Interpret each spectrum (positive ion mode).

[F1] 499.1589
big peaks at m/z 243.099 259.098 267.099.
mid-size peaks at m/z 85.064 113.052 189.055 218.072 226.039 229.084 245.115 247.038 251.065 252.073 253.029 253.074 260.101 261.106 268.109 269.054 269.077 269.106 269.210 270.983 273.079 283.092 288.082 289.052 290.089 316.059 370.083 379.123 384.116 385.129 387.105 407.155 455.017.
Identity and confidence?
Ion formula probably C24H28NaO10+. This scan alone may not settle the call. Retention time: 3.9 min.
Fragment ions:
  387.105 C18H20NaO8+
  385.129 C21H21O7+
  316.059 C16H12O7+•
  267.099 C15H16NaO3+
  259.098 C15H15O4+
  245.115 C13H18NaO3+
  243.099 C13H16NaO3+
  229.084 C12H14NaO3+
  218.072 C16H10O+•
  189.055 C11H9O3+

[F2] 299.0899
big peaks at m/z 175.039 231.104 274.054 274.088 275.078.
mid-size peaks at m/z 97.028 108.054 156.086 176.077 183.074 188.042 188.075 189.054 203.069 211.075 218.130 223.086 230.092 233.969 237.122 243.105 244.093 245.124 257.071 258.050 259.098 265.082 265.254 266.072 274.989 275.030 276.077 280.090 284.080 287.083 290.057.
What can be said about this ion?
Ion formula probably C15H16NaO5+. This scan alone may not settle the call. Some main peaks are unassigned, so the spectrum may be mixed. Retention time: 3.9 min.

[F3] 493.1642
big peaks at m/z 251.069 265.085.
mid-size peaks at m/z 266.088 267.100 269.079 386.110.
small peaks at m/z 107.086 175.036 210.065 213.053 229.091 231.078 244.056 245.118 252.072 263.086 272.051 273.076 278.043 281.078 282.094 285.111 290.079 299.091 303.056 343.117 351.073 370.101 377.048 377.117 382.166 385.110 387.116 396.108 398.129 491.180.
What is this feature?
Likely formula C29H26O6 ([M+Na]+, ion C29H26NaO6+). Class: Coumarins and derivatives. Retention time: 4.0 min.
Fragment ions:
  285.111 C15H18NaO4+
  269.079 C14H14NaO4+
  267.100 C15H16NaO3+
  251.069 C14H12NaO3+
  245.118 C15H17O3+

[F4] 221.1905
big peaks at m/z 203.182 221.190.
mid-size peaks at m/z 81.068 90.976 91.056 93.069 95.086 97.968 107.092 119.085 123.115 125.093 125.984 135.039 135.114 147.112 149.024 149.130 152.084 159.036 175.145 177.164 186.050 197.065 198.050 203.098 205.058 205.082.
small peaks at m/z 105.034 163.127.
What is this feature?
Ion formula C15H25O+; adduct and structure open. Retention time: 4.0 min.

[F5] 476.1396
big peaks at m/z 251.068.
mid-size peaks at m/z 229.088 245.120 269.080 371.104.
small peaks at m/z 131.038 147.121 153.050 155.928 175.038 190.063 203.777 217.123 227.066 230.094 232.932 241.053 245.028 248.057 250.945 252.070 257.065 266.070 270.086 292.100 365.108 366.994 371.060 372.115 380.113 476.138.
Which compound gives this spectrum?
No annotation. Retention time: 4.0 min.

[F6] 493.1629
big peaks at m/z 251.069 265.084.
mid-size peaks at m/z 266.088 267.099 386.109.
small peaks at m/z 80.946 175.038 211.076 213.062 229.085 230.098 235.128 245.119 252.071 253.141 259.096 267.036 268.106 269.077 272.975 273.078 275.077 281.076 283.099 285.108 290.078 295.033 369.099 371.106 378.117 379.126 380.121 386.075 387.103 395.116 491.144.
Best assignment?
Likely formula C29H26O6 ([M+Na]+, ion C29H26NaO6+). Retention time: 4.0 min.
Fragment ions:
  267.099 C15H16NaO3+
  265.084 C15H14NaO3+

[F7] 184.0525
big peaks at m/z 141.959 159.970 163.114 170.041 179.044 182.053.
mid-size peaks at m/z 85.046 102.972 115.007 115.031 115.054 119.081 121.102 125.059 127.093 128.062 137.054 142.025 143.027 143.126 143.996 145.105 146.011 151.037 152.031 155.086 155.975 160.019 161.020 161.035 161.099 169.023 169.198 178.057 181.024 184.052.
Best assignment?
Small ions: 115.054 C9H7+. Retention time: 4.0 min.

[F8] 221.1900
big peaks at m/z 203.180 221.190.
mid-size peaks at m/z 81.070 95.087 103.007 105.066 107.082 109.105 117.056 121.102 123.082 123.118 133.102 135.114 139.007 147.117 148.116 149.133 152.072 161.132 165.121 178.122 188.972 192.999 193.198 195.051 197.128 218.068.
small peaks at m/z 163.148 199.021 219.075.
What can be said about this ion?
Ion formula C15H25O+; adduct and structure open. Retention time: 4.0 min.

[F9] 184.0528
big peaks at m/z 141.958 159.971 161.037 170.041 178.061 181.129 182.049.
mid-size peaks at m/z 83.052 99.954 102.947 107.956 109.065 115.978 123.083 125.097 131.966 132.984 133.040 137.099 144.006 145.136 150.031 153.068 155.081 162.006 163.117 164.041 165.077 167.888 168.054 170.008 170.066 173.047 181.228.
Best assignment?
Not annotated. Retention time: 4.0 min.

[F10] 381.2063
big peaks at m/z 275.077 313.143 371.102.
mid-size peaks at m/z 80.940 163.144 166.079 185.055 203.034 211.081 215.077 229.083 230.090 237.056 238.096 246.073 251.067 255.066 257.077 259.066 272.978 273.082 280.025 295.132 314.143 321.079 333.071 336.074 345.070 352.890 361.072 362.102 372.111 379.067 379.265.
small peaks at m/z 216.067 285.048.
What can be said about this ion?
Ion formula probably C24H29O4+. Some main peaks are unassigned, so the spectrum may be mixed. Retention time: 4.0 min.

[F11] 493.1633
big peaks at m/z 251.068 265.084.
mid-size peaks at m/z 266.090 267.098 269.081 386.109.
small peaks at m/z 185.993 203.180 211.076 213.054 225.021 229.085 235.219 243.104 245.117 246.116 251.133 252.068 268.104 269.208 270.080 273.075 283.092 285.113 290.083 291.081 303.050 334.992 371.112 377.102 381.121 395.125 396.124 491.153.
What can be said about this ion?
Likely formula C29H26O6 ([M+Na]+, ion C29H26NaO6+). Retention time: 4.0 min.
Fragment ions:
  269.081 C16H13O4+
  267.098 C15H16NaO3+
  265.084 C15H14NaO3+
  251.068 C14H12NaO3+

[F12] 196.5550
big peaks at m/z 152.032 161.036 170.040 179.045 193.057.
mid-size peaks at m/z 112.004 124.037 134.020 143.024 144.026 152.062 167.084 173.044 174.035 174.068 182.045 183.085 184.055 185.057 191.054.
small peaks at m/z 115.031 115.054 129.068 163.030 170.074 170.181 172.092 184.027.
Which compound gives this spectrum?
No confident match or formula. Retention time: 4.0 min.

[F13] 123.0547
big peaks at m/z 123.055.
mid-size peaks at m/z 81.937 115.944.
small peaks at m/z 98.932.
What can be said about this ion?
Ion formula probably C6H7N2O+. This scan alone may not settle the call. Retention time: 4.0 min.

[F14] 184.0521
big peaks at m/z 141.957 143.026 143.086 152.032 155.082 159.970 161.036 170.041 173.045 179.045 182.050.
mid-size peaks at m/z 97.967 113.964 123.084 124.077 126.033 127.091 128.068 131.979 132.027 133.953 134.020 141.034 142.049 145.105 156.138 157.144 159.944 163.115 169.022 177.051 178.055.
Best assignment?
Unassigned. Retention time: 4.0 min.

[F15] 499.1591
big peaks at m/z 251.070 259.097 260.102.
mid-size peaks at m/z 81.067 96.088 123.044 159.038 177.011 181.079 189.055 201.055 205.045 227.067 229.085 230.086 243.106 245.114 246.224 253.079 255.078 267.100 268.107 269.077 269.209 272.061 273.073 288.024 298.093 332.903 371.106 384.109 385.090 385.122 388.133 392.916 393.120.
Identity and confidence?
Ion formula probably C24H28NaO10+. This scan alone may not settle the call. Retention time: 4.0 min.
Fragment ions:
  393.120 C19H21O9+
  385.090 C18H18NaO8+
  273.073 C13H14NaO5+
  268.107 C15H17NaO3+•
  259.097 C15H15O4+
  255.078 C17H12NaO+
  251.070 C16H11O3+
  245.114 C13H18NaO3+
  229.085 C12H14NaO3+
  227.067 C12H12NaO3+
  201.055 C12H9O3+
  189.055 C11H9O3+
  123.044 C7H7O2+

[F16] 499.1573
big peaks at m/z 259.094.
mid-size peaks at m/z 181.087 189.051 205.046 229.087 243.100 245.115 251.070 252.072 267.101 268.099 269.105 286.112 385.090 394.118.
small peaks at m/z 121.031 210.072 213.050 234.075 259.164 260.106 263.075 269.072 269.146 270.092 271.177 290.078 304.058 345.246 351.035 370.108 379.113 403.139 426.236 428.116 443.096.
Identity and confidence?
Ion formula probably C24H28NaO10+. This scan alone may not settle the call. Retention time: 4.1 min.
Fragment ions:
  443.096 C20H20NaO10+ (loss of C4H8)
  403.139 C21H23O8+ (loss of C3H5NaO2)
  385.090 C18H18NaO8+
  351.035 C15H11O10+
  263.075 C8H16NaO8+
  259.094 C13H16NaO4+
  251.070 C16H11O3+
  245.115 C13H18NaO3+
  243.100 C13H16NaO3+
  229.087 C14H13O3+
  205.046 C9H10NaO4+
  181.087 C10H13O3+

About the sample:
Organism: Citrus sinensis
MS platform: maXis 4G
Preparation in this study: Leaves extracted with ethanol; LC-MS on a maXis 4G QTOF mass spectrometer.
Sample metadata: extract: ethanol; material: leaf; method: maXis 4G LC-MS
Project: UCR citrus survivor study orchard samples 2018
